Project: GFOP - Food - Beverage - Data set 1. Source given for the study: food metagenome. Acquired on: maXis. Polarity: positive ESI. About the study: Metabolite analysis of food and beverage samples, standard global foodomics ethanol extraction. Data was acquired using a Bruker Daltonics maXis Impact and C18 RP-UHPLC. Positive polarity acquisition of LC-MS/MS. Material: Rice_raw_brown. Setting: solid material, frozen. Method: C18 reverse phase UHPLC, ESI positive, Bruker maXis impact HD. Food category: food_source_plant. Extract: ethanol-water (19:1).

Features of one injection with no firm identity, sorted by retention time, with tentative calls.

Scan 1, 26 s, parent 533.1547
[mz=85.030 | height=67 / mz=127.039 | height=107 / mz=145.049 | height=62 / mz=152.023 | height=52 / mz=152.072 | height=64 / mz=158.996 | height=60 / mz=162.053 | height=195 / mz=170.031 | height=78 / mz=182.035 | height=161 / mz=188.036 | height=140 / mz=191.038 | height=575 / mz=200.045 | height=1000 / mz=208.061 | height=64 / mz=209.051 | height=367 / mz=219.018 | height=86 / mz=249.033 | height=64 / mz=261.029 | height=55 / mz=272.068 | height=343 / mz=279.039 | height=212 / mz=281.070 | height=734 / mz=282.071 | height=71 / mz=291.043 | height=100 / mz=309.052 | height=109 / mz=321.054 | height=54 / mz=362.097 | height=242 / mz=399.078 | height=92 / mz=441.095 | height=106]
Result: Precursor loses C12H20O10 to 209.051. Low-mass fragments fit 152.072 C8H10NO2+, 127.039 C6H7O3+.

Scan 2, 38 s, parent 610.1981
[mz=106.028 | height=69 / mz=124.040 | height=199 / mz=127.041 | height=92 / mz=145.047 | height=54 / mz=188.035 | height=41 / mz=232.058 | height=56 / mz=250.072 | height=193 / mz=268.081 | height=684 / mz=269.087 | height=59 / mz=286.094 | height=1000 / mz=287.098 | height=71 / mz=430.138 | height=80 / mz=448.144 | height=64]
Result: Precursor loses C12H20O10 to 286.094. Low-mass fragments fit 124.040 C6H6NO2+.

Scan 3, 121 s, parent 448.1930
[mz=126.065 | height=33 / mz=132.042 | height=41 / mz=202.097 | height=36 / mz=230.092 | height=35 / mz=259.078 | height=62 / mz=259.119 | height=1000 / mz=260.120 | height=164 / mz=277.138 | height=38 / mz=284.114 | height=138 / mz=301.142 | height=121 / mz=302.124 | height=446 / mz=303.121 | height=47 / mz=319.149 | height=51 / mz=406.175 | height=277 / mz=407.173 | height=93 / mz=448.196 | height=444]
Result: Tentatively NC1=NC2NCC(CNc3ccc(C(=O)NC(CCC(=O)O)C(=O)O)cc3)NC2C(=O)N1 (C19H25N7O6, [M+H]+).
Peak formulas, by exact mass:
  259.078: C7H11N6O5+ (C12H15NO lost)
  259.119: C13H15N4O2+ (C6H11N3O4 lost)
  302.124: C14H16N5O3+ (C5H10N2O3 lost)
  303.121: C13H15N6O3+ (C6H11NO3 lost)
  448.196: precursor
Candidates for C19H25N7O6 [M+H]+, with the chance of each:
  0.58 NC1=NC2NCC(CNc3ccc(C(=O)NC(CCC(=O)O)C(=O)O)cc3)NC2C(=O)N1
  0.42 none of these

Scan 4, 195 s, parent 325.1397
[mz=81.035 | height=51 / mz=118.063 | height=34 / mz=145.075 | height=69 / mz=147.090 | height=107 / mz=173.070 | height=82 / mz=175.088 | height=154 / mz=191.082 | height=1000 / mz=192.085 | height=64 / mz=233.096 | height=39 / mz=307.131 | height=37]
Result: [M+H]+ of C15H20N2O6, probably Quinoxalinedione + 2Methyl +, Cc1cc2[nH]c(=O)c(=O)n(CC(O)C(O)C(O)CO)c2cc1C. Likely class: Diazanaphthalenes.
Peak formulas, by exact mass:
  81.035: C5H5O+
  175.088: C10H11N2O+ (C5H10O5 lost)
  191.082: C10H11N2O2+ (*n1c(=O)c(=O)[nH]c2cc(C)c(C)cc21)
Candidates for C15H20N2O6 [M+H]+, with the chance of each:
  0.79 Quinoxalinedione + 2Methyl +, Cc1cc2[nH]c(=O)c(=O)n(CC(O)C(O)C(O)CO)c2cc1C
  0.05 Cc1cc2[nH]c(=O)c(=O)[nH]c2c(CC(O)C(O)C(O)CO)c1C
  0.16 none of these

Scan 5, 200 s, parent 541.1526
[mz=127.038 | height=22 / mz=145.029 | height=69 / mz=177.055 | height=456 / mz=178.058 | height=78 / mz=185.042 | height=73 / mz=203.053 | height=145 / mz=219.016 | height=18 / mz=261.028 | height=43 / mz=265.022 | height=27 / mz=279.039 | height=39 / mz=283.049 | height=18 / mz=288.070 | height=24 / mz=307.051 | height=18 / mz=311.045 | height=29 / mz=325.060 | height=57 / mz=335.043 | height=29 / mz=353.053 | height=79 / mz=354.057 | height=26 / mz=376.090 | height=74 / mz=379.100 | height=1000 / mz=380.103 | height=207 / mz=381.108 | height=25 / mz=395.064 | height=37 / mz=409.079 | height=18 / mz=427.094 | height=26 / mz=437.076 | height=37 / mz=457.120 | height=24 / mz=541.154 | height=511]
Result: Precursor loses C6H10O5 to 379.100. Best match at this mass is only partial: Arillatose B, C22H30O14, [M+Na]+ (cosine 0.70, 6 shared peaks).

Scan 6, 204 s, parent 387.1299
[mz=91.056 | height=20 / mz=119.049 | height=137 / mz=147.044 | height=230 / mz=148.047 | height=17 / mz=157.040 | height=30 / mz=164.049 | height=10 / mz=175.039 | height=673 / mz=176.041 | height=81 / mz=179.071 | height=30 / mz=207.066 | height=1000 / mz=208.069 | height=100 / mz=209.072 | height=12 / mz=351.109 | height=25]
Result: [M+H]+ of C17H22O10; probably Sinapoylhexoside, COc1cc(C=CC(=O)OC2OC(CO)C(O)C(O)C2O)cc(OC)c1O or a near isomer.
Peak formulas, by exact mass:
  119.049: C8H7O+
  147.044: C9H7O2+
  175.039: C10H7O3+
  207.066: C11H11O4+ (C6H12O6 lost)
Candidates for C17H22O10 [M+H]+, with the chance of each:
  0.11 COc1cc(C=CC(=O)OCC2OC(O)C(O)C(O)C2O)cc(OC)c1O
  0.10 Sinapoylhexoside, COc1cc(C=CC(=O)OC2OC(CO)C(O)C(O)C2O)cc(OC)c1O
  0.79 none of these

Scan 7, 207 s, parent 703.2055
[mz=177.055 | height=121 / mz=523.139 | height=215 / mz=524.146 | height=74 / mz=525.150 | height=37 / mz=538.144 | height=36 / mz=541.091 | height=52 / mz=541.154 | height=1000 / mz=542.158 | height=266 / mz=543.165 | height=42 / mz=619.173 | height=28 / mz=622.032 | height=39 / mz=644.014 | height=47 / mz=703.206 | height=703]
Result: Tentatively COc1cc(C=CC(=O)OCC2OC(OC3(CO)OC(CO)C(O)C3O)C(O)C(O)C2OC2OC(CO)C(O)C(O)C2O)ccc1O or a related isomer (C28H40O19, [M+Na]+).
Peak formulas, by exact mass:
  177.055: C10H9O3+
  541.154: C22H30NaO14+ (C6H10O5 lost)
  703.206: precursor

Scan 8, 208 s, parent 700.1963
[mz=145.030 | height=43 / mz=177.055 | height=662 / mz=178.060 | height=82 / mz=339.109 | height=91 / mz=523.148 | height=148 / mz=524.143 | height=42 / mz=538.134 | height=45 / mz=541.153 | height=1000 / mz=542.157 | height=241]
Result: Candidate ion formulas, none certain: C30H35N3NaO15+ (score 0.14, explains 95%).
